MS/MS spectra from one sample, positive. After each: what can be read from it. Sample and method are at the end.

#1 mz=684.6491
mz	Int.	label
282.2788	100	C18H36NO+
300.2892	38	C18H38NO2+
264.2679	37	C18H34N+
666.6388	31	C42H84NO4+
265.2532	17	C18H33O+
667.6436	14
283.2831	13
252.2702	9
648.6254	9	C42H82NO3+
384.3822	8	C24H50NO2+
301.2962	6
318.3024	5
270.2789	5	C17H36NO+
668.6445	5
254.2812	4
299.0648	4
684.6470	4	precursor
649.6318	3
266.2563	3
296.2957	3
223.0612	2
355.0692	2
630.6229	2
319.2957	2
What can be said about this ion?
A weak lead: Cer 42:0;O4, C42H85NO5, [M+H]+. Retention time: 563 s.

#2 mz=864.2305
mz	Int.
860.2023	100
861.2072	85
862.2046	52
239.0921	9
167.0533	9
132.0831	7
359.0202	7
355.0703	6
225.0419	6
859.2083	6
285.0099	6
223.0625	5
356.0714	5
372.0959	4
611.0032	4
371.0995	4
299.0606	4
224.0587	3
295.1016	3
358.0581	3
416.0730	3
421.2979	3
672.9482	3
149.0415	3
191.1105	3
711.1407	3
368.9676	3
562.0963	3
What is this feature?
Likely siloxane background ion. This scan alone may not settle the call. Retention time: 568 s.

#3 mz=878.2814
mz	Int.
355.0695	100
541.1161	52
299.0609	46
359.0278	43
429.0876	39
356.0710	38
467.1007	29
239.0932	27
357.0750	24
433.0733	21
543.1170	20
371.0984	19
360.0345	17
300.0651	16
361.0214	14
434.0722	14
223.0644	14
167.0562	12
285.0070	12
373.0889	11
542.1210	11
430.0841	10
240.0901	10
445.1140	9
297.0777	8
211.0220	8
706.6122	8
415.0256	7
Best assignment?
Likely siloxane background ion. Retention time: 569 s.

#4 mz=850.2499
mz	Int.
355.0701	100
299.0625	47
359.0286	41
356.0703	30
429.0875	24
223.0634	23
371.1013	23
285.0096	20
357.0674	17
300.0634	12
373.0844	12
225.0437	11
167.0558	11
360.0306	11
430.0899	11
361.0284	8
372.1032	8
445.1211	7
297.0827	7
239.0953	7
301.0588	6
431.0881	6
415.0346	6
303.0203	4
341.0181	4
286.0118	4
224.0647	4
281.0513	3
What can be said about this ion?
Likely siloxane background ion. Retention time: 570 s.

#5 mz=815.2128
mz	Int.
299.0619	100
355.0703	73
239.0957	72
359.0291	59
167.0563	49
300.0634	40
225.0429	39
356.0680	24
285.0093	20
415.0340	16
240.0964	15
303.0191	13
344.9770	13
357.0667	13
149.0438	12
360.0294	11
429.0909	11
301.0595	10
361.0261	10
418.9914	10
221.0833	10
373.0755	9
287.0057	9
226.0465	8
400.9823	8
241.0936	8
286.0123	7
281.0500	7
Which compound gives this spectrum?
Likely siloxane background ion. Retention time: 570 s.

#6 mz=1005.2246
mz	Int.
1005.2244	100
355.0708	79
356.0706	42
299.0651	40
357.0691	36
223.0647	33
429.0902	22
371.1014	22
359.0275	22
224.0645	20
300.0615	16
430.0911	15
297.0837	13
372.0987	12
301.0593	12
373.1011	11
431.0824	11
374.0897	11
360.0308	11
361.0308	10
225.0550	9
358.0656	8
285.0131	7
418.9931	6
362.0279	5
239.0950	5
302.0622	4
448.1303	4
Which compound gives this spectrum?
Likely siloxane background ion. Retention time: 574 s.

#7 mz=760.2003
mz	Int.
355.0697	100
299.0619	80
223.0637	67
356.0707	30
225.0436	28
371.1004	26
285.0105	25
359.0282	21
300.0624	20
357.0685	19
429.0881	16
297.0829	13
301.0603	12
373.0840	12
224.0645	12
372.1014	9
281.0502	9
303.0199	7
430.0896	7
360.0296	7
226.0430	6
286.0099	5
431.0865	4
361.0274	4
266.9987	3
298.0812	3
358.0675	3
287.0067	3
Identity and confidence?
Likely siloxane background ion. Retention time: 585 s.

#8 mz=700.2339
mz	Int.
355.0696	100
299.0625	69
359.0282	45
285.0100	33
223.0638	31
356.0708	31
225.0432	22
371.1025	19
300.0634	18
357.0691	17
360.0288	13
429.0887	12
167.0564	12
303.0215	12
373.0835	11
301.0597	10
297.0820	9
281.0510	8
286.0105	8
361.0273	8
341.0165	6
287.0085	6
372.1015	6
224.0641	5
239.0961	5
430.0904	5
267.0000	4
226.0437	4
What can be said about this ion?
Likely siloxane background ion. Retention time: 587 s.

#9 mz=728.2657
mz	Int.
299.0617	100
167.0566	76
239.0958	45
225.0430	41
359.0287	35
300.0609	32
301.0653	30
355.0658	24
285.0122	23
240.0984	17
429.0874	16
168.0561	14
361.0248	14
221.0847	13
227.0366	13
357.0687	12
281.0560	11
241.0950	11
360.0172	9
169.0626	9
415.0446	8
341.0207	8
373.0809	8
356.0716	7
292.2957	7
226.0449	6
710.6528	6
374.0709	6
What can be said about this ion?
Likely siloxane background ion. This scan alone may not settle the call. Retention time: 588 s.

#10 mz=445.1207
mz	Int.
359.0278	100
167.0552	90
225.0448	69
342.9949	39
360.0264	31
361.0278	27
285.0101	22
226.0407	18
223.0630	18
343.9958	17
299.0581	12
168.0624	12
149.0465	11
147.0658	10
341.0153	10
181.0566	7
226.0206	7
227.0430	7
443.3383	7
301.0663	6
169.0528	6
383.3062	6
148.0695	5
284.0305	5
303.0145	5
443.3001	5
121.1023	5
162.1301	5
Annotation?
Likely siloxane background ion. Retention time: 588 s.

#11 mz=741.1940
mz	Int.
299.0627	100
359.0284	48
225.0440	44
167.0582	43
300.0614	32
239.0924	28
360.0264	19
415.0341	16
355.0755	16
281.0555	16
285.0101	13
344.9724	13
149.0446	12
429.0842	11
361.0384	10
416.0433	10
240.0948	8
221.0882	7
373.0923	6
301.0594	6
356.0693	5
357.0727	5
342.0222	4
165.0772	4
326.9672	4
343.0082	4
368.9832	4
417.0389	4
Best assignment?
Likely siloxane background ion. Retention time: 589 s.

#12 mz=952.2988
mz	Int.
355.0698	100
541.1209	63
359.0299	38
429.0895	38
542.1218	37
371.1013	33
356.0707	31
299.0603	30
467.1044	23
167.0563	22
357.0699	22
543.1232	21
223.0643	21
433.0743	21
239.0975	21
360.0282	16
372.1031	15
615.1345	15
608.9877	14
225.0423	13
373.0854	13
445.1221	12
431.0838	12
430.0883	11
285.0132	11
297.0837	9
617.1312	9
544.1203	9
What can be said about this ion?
Likely siloxane background ion. This scan alone may not settle the call. Retention time: 595 s.

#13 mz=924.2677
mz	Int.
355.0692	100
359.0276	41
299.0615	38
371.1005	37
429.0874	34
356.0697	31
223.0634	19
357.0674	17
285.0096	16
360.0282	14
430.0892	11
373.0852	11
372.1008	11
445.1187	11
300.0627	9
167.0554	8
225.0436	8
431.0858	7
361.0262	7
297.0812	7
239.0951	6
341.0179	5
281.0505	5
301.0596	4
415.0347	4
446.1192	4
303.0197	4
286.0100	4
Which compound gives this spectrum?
Likely siloxane background ion. Retention time: 596 s.

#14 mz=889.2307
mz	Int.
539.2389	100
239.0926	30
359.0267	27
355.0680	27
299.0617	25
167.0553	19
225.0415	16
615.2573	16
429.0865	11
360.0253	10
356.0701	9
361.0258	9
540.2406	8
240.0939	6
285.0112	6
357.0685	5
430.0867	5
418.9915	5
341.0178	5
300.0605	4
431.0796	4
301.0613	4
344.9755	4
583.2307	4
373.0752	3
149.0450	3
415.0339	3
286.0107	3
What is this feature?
Likely siloxane background ion. This scan alone may not settle the call. Retention time: 596 s.

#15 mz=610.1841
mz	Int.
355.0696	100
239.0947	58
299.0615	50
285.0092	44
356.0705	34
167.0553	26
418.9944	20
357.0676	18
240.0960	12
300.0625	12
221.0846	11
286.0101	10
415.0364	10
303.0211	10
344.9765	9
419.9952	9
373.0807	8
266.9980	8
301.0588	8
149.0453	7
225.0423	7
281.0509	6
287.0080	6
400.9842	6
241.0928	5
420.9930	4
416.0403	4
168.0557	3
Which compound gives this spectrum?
Likely siloxane background ion. This scan alone may not settle the call. Retention time: 605 s.

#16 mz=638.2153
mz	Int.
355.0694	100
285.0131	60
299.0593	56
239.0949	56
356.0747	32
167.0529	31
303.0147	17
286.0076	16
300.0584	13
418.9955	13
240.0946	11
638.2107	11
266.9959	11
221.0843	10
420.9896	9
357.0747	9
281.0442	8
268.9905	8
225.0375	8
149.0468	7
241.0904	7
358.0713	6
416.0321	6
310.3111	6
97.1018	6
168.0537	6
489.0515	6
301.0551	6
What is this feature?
Likely siloxane background ion. This scan alone may not settle the call. Retention time: 606 s.

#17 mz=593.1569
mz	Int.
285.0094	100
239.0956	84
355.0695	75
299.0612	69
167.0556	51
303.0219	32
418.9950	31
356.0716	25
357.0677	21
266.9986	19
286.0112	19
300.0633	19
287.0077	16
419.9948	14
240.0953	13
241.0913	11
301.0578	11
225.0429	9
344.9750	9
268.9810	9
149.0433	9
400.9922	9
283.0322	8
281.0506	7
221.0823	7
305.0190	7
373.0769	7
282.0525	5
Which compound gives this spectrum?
Likely siloxane background ion. Retention time: 608 s.

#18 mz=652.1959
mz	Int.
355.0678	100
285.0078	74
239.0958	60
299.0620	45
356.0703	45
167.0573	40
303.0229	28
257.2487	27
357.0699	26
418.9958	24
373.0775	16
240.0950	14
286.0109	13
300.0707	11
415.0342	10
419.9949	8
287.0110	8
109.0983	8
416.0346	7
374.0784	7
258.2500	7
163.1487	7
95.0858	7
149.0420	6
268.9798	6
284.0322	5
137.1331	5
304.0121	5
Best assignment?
Likely siloxane background ion. Retention time: 609 s.

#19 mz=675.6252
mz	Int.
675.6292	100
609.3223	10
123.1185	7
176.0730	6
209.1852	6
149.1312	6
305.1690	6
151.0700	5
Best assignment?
Tentative composition C42H84NaO4+. This ion alone may not settle the call. Retention time: 610 s.

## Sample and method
MS platform: maXis
Run type: blank
Method: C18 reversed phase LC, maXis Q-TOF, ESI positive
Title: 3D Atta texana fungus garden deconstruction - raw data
